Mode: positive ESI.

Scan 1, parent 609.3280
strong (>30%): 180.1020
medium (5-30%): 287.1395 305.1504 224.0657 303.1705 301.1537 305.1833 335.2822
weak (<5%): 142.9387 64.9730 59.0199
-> C33H45N4O7+; most likely C33H44N4O7 as [M+H]+. No structure assigned. tR 4.0 min.
Peak assignments: 180.1020: C10H14NO2+; 224.0657: C9H10N3O4+; 287.1395: C16H19N2O3+; 301.1537: C17H21N2O3+; 303.1705: C17H23N2O3+; 305.1504: C16H21N2O4+
Possible structures for C33H44N4O7 [M+H]+ (probability): CCC1=C(C)C(Cc2[nH]c(Cc3[nH]c(CC4NC(=O)C(C)=C4CCO)c(C)c3CCC(=O)O)c(CCC(=O)O)c2C)NC1=O (0.13); none of these (0.87)

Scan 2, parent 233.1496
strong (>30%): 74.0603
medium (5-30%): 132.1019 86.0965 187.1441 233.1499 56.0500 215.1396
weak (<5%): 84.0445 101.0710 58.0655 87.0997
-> C10H21N2O4+; most likely C10H20N2O4 as [M+H]+. No structure assigned. tR 0.6 min.
Peak assignments: 56.0500: C3H6N+; 74.0603: C3H8NO+; 86.0965: C5H12N+; 132.1019: C6H14NO2+; 187.1441: C9H19N2O2+; 215.1396: C10H19N2O3+; 233.1499: precursor
Possible structures for C10H20N2O4 [M+H]+ (probability): Threonylleucine, CC(C)CC(NC(=O)C(N)C(C)O)C(=O)O (0.30); Thr-Ile, CCC(C)C(NC(=O)C(N)C(C)O)C(=O)O (0.10); none of these (0.60)

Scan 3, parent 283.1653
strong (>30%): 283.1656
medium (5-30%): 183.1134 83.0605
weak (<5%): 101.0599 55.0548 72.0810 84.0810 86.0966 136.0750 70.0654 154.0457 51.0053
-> Tentative composition C14H23N2O4+. tR 1.0 min.
Peak assignments: 55.0548: C4H7+; 70.0654: C4H8N+; 72.0810: C4H10N+; 83.0605: C4H7N2+; 84.0810: C5H10N+; 86.0966: C5H12N+; 101.0599: C5H9O2+; 136.0750: C8H10NO+; 183.1134: C9H15N2O2+; 283.1656: precursor
Possible structures for C14H23N2O4 [M]+ (probability): Cc1n(CCCCC(=O)O)cc[n+]1CCCCC(=O)O (in silico) (0.16); none of these (0.84)

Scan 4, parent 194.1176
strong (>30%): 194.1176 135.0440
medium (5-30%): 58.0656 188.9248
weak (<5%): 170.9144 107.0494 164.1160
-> Tentatively (4-carboxyphenyl)methyl-trimethylazanium, C[N+](C)(C)Cc1ccc(C(=O)O)cc1 or a related isomer (C11H16NO2, [M]+). Class: Benzene and substituted derivatives. tR 0.9 min.
Peak assignments: 58.0656: C3H8N+; 107.0494: C7H7O+; 135.0440: C8H7O2+; 194.1176: precursor
Possible structures for C11H16NO2 [M]+ (probability): (4-carboxyphenyl)methyl-trimethylazanium, C[N+](C)(C)Cc1ccc(C(=O)O)cc1 (0.39); (3-carboxyphenyl)methyl-trimethylazanium, C[N+](C)(C)Cc1cccc(C(=O)O)c1 (0.03); none of these (0.58)

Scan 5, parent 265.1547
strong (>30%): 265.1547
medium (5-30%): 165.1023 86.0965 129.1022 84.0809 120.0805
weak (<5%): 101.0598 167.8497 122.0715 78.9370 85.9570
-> Tentative composition C14H21N2O3+. tR 0.9 min.
Peak assignments: 84.0809: C5H10N+; 86.0965: C5H12N+; 101.0598: C5H9O2+; 120.0805: C8H10N+; 129.1022: C6H13N2O+; 165.1023: C9H13N2O+; 265.1547: precursor

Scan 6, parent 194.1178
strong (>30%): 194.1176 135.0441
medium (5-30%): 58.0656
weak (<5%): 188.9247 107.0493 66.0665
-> [M]+ of C11H16NO2; best candidate, uncertain: (4-carboxyphenyl)methyl-trimethylazanium, C[N+](C)(C)Cc1ccc(C(=O)O)cc1. tR 1.7 min.
Peak assignments: 58.0656: C3H8N+; 107.0493: C7H7O+; 135.0441: C8H7O2+; 194.1176: precursor
Possible structures for C11H16NO2 [M]+ (probability): (4-carboxyphenyl)methyl-trimethylazanium, C[N+](C)(C)Cc1ccc(C(=O)O)cc1 (0.58); (3-carboxyphenyl)methyl-trimethylazanium, C[N+](C)(C)Cc1cccc(C(=O)O)c1 (0.06); none of these (0.36)

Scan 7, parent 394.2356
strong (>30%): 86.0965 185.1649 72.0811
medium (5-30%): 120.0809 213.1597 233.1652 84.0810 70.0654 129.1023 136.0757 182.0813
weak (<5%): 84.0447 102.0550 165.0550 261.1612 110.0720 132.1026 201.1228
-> Fragments with one fitting formula: 136.0757 C8H10NO+, 129.1023 C6H13N2O+, 120.0809 C8H10N+, 86.0965 C5H12N+, 84.0810 C5H10N+, 72.0811 C4H10N+, 70.0654 C4H8N+. No confident formula. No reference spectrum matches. tR 2.2 min.

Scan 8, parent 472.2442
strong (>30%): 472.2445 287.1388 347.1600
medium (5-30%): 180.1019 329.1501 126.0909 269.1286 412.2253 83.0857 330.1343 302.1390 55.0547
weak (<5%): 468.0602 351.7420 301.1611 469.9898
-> C25H34N3O6+; most likely C25H33N3O6 as [M+H]+. No structure assigned. Class: Tetrapyrroles and derivatives. tR 3.6 min.
Peak assignments: 55.0547: C4H7+; 83.0857: C6H11+; 126.0909: C7H12NO+; 180.1019: C10H14NO2+; 269.1286: C16H17N2O2+; 287.1388: C16H19N2O3+; 302.1390: C17H20NO4+; 329.1501: C18H21N2O4+; 330.1343: C18H20NO5+; 347.1600: C18H23N2O5+; 472.2445: precursor

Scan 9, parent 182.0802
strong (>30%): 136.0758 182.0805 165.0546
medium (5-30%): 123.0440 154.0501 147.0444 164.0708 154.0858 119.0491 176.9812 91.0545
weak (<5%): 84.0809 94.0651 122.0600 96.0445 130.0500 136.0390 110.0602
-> Likely Tyrosine, NC(Cc1ccc(O)cc1)C(=O)O (C9H11NO3, [M+H]+). tR 0.6 min.
Peak assignments: 84.0809: C5H10N+; 91.0545: C7H7+ benzyl/tropylium; 94.0651: C6H8N+; 96.0445: C5H6NO+; 119.0491: C8H7O+; 122.0600: C7H8NO+; 123.0440: C7H7O2+; 136.0758: C8H10NO+ tyrosine immonium; 147.0444: C9H7O2+; 154.0501: C7H8NO3+; 154.0858: C8H12NO2+; 164.0708: C9H10NO2+; 165.0546: C9H9O3+; 182.0805: precursor
Possible structures for C9H11NO3 [M+H]+ (probability): Tyrosine, NC(Cc1ccc(O)cc1)C(=O)O (0.89); none of these (0.11)

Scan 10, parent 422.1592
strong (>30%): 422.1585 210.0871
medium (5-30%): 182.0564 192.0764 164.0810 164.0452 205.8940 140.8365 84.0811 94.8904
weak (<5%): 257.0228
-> C19H25ClN5O4+; most likely C19H24ClN5O4 as [M+H]+. No structure assigned. tR 1.5 min.
Peak assignments: 84.0811: C5H10N+; 164.0452: C7H6N3O2+; 164.0810: C8H10N3O+; 182.0564: C7H8N3O3+; 192.0764: C9H10N3O2+; 210.0871: C9H12N3O3+; 422.1585: precursor
Possible structures for C19H24ClN5O4 [M+H]+ (probability): O=c1n(CCCN2CCN(c3ccc(O)c(Cl)c3)CC2)nc2n1C=CC(O)C2O (0.50); none of these (0.50)

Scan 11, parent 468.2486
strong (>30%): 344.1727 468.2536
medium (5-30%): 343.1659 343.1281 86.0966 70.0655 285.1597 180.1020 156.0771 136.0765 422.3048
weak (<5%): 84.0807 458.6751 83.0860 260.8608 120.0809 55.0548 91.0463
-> Tentative composition C26H34N3O5+. A better scan would help confirm this. tR 3.4 min.
Peak assignments: 55.0548: C4H7+; 70.0655: C4H8N+; 83.0860: C6H11+; 84.0807: C5H10N+; 86.0966: C5H12N+; 120.0809: C8H10N+; 136.0765: C8H10NO+; 156.0771: C6H10N3O2+; 180.1020: C10H14NO2+; 285.1597: C17H21N2O2+; 343.1281: C18H19N2O5+; 343.1659: C19H23N2O4+; 344.1727: C19H24N2O4+•; 468.2536: precursor

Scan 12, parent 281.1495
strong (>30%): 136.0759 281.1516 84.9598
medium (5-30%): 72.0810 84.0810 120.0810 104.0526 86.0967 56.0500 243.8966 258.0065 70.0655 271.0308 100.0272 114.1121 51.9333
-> Fragments with one fitting formula: 136.0759 C8H10NO+, 120.0810 C8H10N+, 86.0967 C5H12N+, 84.0810 C5H10N+, 72.0810 C4H10N+, 70.0655 C4H8N+, 56.0500 C3H6N+. No confident formula. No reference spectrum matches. tR 0.7 min.

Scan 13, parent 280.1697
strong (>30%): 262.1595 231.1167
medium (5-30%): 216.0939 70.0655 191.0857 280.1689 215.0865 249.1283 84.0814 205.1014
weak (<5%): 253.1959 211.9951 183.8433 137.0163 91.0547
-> Likely E-10-Hydroxynortriptyline, CNCCC=C1c2ccccc2CC(O)c2ccccc21 (C19H21NO, [M+H]+). Class: Dibenzocycloheptenes. tR 3.2 min.
Peak assignments: 70.0655: C4H8N+; 84.0814: C5H10N+; 91.0547: C7H7+ benzyl/tropylium; 191.0857: C15H11+; 205.1014: C16H13+; 216.0939: C17H12+•; 231.1167: C18H15+; 249.1283: C18H17O+; 262.1595: C19H20N+; 280.1689: precursor
Possible structures for C19H21NO [M+H]+ (probability): E-10-Hydroxynortriptyline, CNCCC=C1c2ccccc2CC(O)c2ccccc21 (0.75); none of these (0.25)

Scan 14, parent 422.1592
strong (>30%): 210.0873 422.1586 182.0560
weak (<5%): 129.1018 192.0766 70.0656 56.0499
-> C19H25ClN5O4+; most likely C19H24ClN5O4 as [M+H]+. No structure assigned. tR 1.0 min.
Peak assignments: 129.1018: C6H13N2O+; 182.0560: C7H8N3O3+; 210.0873: C9H12N3O3+; 422.1586: precursor
Possible structures for C19H24ClN5O4 [M+H]+ (probability): O=c1n(CCCN2CCN(c3ccc(O)c(Cl)c3)CC2)nc2n1C=CC(O)C2O (0.50); none of these (0.50)

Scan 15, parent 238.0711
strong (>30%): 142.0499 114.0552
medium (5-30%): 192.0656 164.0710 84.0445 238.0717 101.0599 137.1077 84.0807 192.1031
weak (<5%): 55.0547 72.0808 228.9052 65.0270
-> [M+H]+ of C11H11NO5; best candidate, uncertain: O=C(CN1C(=O)CCC1C(=O)O)c1ccco1. tR 0.9 min.
Peak assignments: 55.0547: C4H7+; 84.0445: C4H6NO+; 101.0599: C5H9O2+; 114.0552: C5H8NO2+; 142.0499: C6H8NO3+; 164.0710: C9H10NO2+; 192.0656: C10H10NO3+; 238.0717: precursor
Possible structures for C11H11NO5 [M+H]+ (probability): O=C(CN1C(=O)CCC1C(=O)O)c1ccco1 (0.66); none of these (0.34)

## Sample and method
Source: Homo sapiens
Instrument: Q Exactive
Sample: time: day 0 of diet; material: feces; clinical group: rheumatoid arthritis; treatment: Rox diet
Dataset: Pilot Data - Human Rheumatoid arthritis
